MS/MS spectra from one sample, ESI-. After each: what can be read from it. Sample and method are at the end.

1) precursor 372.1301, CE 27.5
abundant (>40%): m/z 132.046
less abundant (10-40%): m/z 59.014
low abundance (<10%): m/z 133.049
C16H22NO9-; most likely C14H19NO7 as [M+CH3COO]-. No structure assigned.
Chance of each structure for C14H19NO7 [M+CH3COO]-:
- Menisdaurin, N#CC=C1C=CC(O)CC1OC1OC(CO)C(O)C(O)C1O: 0.48
- N#CC=C1C=CC(OC2OC(CO)C(O)C(O)C2O)CC1O (in silico): 0.03
- none of these: 0.49
Fragment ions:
- m/z 59.014 C2H3O2-
- m/z 132.046 C8H6NO-

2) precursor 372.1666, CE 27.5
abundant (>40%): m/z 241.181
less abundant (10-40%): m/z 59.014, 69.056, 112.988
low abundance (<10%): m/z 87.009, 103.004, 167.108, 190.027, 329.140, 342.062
Formula candidates: C17H26NO8- (72% of fragment height). If C17H26NO8-: assigned ions: 241.181 C14H25O3-, 112.988 C4HO4-, 87.009 C3H3O3-, 59.014 C2H3O2-.

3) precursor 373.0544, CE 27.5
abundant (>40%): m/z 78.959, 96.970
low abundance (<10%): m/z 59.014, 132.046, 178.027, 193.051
Ion formula probably C11H18O12P-.
Fragment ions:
- m/z 59.014 C2H3O2-
- m/z 78.959 O3P-
- m/z 96.970 H2O4P-
- m/z 193.051 C10H9O4-

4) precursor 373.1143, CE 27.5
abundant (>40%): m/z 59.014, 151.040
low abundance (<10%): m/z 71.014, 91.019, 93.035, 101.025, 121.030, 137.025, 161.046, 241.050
Tentatively COC(=O)c1ccccc1OC1OC(CO)C(O)C(O)C1O or a related isomer (C14H18O8, [M+CH3COO]-).
Chance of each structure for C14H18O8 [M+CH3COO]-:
- COC(=O)c1ccccc1OC1OC(CO)C(O)C(O)C1O: 0.53
- none of these: 0.47
Fragment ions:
- m/z 59.014 C2H3O2-
- m/z 71.014 C3H3O2-
- m/z 137.025 C7H5O3-
- m/z 151.040 C8H7O3-

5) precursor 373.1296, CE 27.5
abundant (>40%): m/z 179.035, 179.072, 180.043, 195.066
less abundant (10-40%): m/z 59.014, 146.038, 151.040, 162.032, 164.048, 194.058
Tentatively COc1cc(C2Oc3cc(C=CCO)cc(OC)c3OC2CO)ccc1O or a related isomer (C20H22O7, [M-H]-).
Chance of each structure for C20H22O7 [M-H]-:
- COc1cc(C2Oc3cc(C=CCO)cc(OC)c3OC2CO)ccc1O: 0.22
- none of these: 0.78
Fragment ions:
- m/z 59.014 C2H3O2-
- m/z 146.038 C9H6O2-•
- m/z 151.040 C8H7O3-
- m/z 162.032 C9H6O3-•
- m/z 164.048 C9H8O3-•
- m/z 179.035 C9H7O4-
- m/z 179.072 C10H11O3-
- m/z 180.043 C9H8O4-•
- m/z 194.058 C10H10O4-•
- m/z 195.066 C10H11O4-

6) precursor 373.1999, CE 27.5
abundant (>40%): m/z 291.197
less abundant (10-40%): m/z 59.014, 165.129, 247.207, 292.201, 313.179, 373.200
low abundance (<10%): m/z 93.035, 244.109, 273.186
Losses from the precursor: C2H4O2 to 313.179. Low-mass fragments fit 165.129 C11H17O-, 59.014 C2H3O2-.

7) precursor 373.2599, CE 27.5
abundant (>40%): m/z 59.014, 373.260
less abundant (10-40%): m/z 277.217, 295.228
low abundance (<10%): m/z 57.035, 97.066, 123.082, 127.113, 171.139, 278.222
C20H37O6-; most likely C20H38O6 as [M-H]-. No structure assigned.
Fragment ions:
- m/z 59.014 C2H3O2-
- m/z 123.082 C8H11O-
- m/z 127.113 C8H15O-
- m/z 171.139 C10H19O2-
- m/z 277.217 C18H29O2-
- m/z 295.228 C18H31O3-
- m/z 373.260 precursor

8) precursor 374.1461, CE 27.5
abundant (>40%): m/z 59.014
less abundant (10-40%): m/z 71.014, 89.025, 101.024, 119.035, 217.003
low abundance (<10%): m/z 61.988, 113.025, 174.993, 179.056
Tentatively Simmondsin, COC1CC(OC2OC(CO)C(O)C(O)C2O)C(=CC#N)C(O)C1OC or a related isomer (C16H25NO9, [M-H]-).
Chance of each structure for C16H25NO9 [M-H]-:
- Simmondsin, COC1CC(OC2OC(CO)C(O)C(O)C2O)C(=CC#N)C(O)C1OC: 0.35
- none of these: 0.65
Fragment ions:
- m/z 59.014 C2H3O2-
- m/z 71.014 C3H3O2-
- m/z 89.025 C3H5O3-
- m/z 101.024 C4H5O3-
- m/z 113.025 C5H5O3-
- m/z 119.035 C4H7O4-
- m/z 179.056 C6H11O6-

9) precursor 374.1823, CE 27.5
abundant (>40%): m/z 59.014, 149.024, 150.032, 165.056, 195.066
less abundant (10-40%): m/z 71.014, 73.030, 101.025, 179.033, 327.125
Formula candidates: C17H28NO8- (75% of fragment height). If C17H28NO8-: peaks explained: 195.066 C10H11O4-, 165.056 C9H9O3-, 149.024 C8H5O3-, 101.025 C4H5O3-, 73.030 C3H5O2-, 71.014 C3H3O2-, 59.014 C2H3O2-.

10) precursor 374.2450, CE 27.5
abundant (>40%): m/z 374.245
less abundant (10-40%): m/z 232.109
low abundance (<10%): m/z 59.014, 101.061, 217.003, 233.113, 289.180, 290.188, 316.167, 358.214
C21H32N3O3-; most likely C21H33N3O3 as [M-H]-. No structure assigned. Likely class: Benzene and substituted derivatives.
Chance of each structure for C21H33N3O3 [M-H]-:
- CC(C)(C)C(=O)Nc1cc(NC(=O)C(C)(C)C)cc(NC(=O)C(C)(C)C)c1: 0.47
- CC(C)(C)C(=O)Nc1ccc(NC(=O)C(C)(C)C)c(NC(=O)C(C)(C)C)c1: 0.04
- N-[3,5-bis(2-methylbutanoylamino)phenyl]-2-methylbutanamide, CCC(C)C(=O)Nc1cc(NC(=O)C(C)CC)cc(NC(=O)C(C)CC)c1: 0.04
- none of these: 0.45
Fragment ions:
- m/z 59.014 C2H3O2-
- m/z 101.061 C5H9O2-
- m/z 232.109 C12H14N3O2-
- m/z 289.180 C16H23N3O2-•
- m/z 290.188 C16H24N3O2-
- m/z 316.167 C17H22N3O3-
- m/z 358.214 C20H28N3O3-
- m/z 374.245 precursor

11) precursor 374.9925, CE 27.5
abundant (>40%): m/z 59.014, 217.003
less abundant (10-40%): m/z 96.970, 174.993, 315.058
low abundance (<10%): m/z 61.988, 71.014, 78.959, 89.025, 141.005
Low-mass fragments fit 89.025 C3H5O3-, 59.014 C2H3O2-.

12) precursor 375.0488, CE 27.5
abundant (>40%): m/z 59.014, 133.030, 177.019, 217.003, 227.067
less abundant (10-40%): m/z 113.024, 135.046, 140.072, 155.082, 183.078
Low-mass fragments fit 113.024 C5H5O3-, 59.014 C2H3O2-. Formula candidates: C13H15N2O9S- (100% of fragment height).

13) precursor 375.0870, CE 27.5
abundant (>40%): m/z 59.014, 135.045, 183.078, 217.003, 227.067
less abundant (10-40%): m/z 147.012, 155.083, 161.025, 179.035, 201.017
Formula candidates: C14H19N2O8S- (95% of fragment height). The first would be C14H20N2O8S as [M-H]-. If C14H19N2O8S-: assigned ions: 227.067 C9H11N2O5-, 217.003 C4H9O8S-, 183.078 C8H11N2O3-, 179.035 C9H7O4-, 161.025 C9H5O3-, 155.083 C7H11N2O2-, 147.012 C5H7O3S-, 135.045 C8H7O2-, 59.014 C2H3O2-.

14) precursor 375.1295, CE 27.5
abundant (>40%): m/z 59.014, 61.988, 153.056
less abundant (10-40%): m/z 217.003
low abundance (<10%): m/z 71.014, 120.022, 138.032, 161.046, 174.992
Composition C16H23O10-; not identified further. Likely class: Organooxygen compounds.
Fragment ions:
- m/z 59.014 C2H3O2-
- m/z 153.056 C8H9O3-

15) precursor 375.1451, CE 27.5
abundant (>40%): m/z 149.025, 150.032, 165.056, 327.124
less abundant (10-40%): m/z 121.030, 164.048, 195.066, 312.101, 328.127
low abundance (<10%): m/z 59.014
Tentatively COc1cc(C(O)C(CO)Oc2ccc(C=CCO)cc2OC)ccc1O (C20H24O7, [M-H]-).
Chance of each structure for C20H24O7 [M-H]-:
- COc1cc(C(O)C(CO)Oc2ccc(C=CCO)cc2OC)ccc1O: 0.52
- COc1cc(C=CCO)ccc1Oc1ccc(C(O)C(O)CO)cc1OC: 0.05
- COc1cc(C(O)C(CO)Oc2cccc(OC)c2C=CCO)ccc1O: 0.05
- none of these: 0.38
Fragment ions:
- m/z 59.014 C2H3O2-
- m/z 121.030 C7H5O2-
- m/z 149.025 C8H5O3-
- m/z 150.032 C8H6O3-•
- m/z 164.048 C9H8O3-•
- m/z 165.056 C9H9O3-
- m/z 195.066 C10H11O4-
- m/z 312.101 C18H16O5-•
- m/z 327.124 C19H19O5-

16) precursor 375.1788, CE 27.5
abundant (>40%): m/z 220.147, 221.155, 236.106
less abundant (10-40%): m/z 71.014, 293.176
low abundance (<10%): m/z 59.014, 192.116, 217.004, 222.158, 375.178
Low-mass fragments fit 71.014 C3H3O2-, 59.014 C2H3O2-.

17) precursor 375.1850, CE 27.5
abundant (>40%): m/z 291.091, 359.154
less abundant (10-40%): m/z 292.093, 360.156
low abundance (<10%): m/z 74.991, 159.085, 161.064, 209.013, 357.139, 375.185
Formula candidates: C18H31O6S- (77% of fragment height).

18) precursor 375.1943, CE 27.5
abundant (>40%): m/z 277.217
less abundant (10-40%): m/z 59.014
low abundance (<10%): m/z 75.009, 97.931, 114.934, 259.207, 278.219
Losses from the precursor: H3PO4 to 277.217. Low-mass fragments fit 59.014 C2H3O2-.

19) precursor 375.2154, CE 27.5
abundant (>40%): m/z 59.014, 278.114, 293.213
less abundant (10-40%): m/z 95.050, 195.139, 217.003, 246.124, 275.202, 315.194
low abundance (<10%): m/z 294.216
Losses from the precursor: C2H4O2 to 315.194. Low-mass fragments fit 95.050 C6H7O-, 59.014 C2H3O2-.

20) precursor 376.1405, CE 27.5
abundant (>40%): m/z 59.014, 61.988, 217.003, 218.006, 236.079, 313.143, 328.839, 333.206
Ion formula probably C19H22NO7-.

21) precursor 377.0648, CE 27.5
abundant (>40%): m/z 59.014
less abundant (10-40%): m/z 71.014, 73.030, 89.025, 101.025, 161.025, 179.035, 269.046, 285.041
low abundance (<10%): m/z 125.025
Low-mass fragments fit 125.025 C6H5O3-, 101.025 C4H5O3-, 89.025 C3H5O3-, 73.030 C3H5O2-, 71.014 C3H3O2-, 59.014 C2H3O2-. Formula candidates: C21H13O7- (96% of fragment height).

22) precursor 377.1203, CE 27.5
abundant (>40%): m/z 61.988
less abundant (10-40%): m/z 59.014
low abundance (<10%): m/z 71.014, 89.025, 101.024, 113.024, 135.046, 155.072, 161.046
Ion formula probably C14H21N2O10-.
Fragment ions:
- m/z 59.014 C2H3O2-
- m/z 155.072 C8H11O3-

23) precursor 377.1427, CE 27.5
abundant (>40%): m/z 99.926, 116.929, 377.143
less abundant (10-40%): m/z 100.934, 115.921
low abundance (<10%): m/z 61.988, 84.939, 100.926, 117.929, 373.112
Reads as iron adduct ion (FeC16H32NO3Cl-).

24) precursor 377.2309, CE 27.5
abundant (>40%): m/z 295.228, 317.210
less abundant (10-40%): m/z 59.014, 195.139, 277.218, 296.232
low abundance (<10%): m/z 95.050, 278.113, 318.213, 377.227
Losses from the precursor: C2H4O2 to 317.210. Low-mass fragments fit 59.014 C2H3O2-.

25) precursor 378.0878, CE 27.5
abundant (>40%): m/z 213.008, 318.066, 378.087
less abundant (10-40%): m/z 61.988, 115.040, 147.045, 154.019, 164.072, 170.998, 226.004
Losses from the precursor: C2H4O2 to 318.066. Low-mass fragments fit 115.040 C5H7O3-.

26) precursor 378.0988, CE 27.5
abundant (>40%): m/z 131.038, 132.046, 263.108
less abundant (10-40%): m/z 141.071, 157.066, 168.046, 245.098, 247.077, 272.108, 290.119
Ion formula probably C21H16NO6-.
Fragment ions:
- m/z 131.038 C8H5NO-•
- m/z 132.046 C8H6NO-
- m/z 141.071 C11H9-
- m/z 157.066 C11H9O-
- m/z 168.046 C11H6NO-
- m/z 245.098 C18H13O-
- m/z 247.077 C17H11O2-
- m/z 263.108 C18H15O2-
- m/z 272.108 C19H14NO-
- m/z 290.119 C19H16NO2-

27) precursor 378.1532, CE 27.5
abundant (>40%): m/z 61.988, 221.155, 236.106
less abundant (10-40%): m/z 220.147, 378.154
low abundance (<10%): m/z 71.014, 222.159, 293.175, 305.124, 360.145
Low-mass fragments fit 71.014 C3H3O2-.

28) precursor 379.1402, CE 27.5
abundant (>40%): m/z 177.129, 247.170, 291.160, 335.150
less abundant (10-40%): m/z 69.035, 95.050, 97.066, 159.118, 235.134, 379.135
Ion formula probably C19H23O8-.
Fragment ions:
- m/z 69.035 C4H5O-
- m/z 95.050 C6H7O-
- m/z 97.066 C6H9O-
- m/z 159.118 C12H15-
- m/z 177.129 C12H17O-
- m/z 235.134 C14H19O3-
- m/z 247.170 C16H23O2-
- m/z 291.160 C17H23O4-
- m/z 335.150 C18H23O6-

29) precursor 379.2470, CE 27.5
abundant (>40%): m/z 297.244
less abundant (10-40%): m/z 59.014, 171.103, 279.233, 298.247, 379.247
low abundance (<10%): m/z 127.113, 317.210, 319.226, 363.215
Low-mass fragments fit 171.103 C9H15O3-, 59.014 C2H3O2-. Formula candidates: C22H35O5- (69% of fragment height).

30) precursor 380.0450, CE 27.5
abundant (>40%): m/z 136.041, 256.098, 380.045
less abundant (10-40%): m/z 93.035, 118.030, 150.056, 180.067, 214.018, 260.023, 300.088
Losses from the precursor: SO3 to 300.088. Formula candidates: C16H14NO8S- (95% of fragment height). The first would be C16H15NO8S as [M-H]-. If C16H14NO8S-: assigned ions: 300.088 C16H14NO5-, 260.023 C9H10NO6S-, 256.098 C15H14NO3-, 214.018 C8H8NO4S-, 180.067 C9H10NO3-, 150.056 C8H8NO2-, 136.041 C7H6NO2-, 118.030 C7H4NO-, 93.035 C6H5O-.

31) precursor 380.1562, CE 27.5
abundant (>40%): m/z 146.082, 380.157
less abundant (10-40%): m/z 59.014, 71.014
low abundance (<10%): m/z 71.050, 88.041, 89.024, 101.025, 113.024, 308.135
[M-H]- of C15H27NO10; probably CC(C)(COC1OC(CO)C(O)C(O)C1O)C(O)C(=O)NCCC(=O)O or a near isomer.
Chance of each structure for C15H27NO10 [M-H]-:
- CC(C)(COC1OC(CO)C(O)C(O)C1O)C(O)C(=O)NCCC(=O)O: 0.71
- none of these: 0.29
Fragment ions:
- m/z 59.014 C2H3O2-
- m/z 71.014 C3H3O2-
- m/z 71.050 C4H7O-
- m/z 88.041 C3H6NO2-
- m/z 89.024 C3H5O3-
- m/z 101.025 C4H5O3-
- m/z 113.024 C5H5O3-
- m/z 146.082 C6H12NO3-
- m/z 308.135 C12H22NO8-
- m/z 380.157 precursor

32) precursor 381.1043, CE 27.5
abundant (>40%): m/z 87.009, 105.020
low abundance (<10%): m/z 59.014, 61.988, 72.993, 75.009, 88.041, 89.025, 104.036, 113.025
Ion formula probably C14H21O12-.
Chance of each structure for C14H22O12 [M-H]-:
- O=C(O)C(O)C(OCCCCCCOC(C(=O)O)C(O)C(=O)O)C(=O)O: 0.27
- O=C(O)C(O)C(O)C(=O)OCCCCCCOC(=O)C(O)C(O)C(=O)O: 0.17
- none of these: 0.56
Fragment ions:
- m/z 59.014 C2H3O2-
- m/z 72.993 C2HO3-
- m/z 75.009 C2H3O3-
- m/z 87.009 C3H3O3-
- m/z 105.020 C3H5O4-

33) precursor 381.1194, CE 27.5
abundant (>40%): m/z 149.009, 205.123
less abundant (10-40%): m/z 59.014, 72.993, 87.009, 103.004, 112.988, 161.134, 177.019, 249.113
Ion formula probably C18H21O9-.
Fragment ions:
- m/z 59.014 C2H3O2-
- m/z 72.993 C2HO3-
- m/z 87.009 C3H3O3-
- m/z 103.004 C3H3O4-
- m/z 112.988 C4HO4-
- m/z 149.009 C4H5O6-
- m/z 161.134 C12H17-
- m/z 177.019 C9H5O4-
- m/z 205.123 C13H17O2-
- m/z 249.113 C14H17O4-

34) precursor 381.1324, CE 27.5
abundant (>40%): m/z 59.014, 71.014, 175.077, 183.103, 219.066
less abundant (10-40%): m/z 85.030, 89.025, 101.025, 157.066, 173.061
Low-mass fragments fit 101.025 C4H5O3-, 89.025 C3H5O3-, 85.030 C4H5O2-, 71.014 C3H3O2-, 59.014 C2H3O2-.

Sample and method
Study organism: Clematis chinensis
Instrument: Q Exactive
Data set: Reference metabolome of Clematis chinensis, several tissues, redundant spectra removed
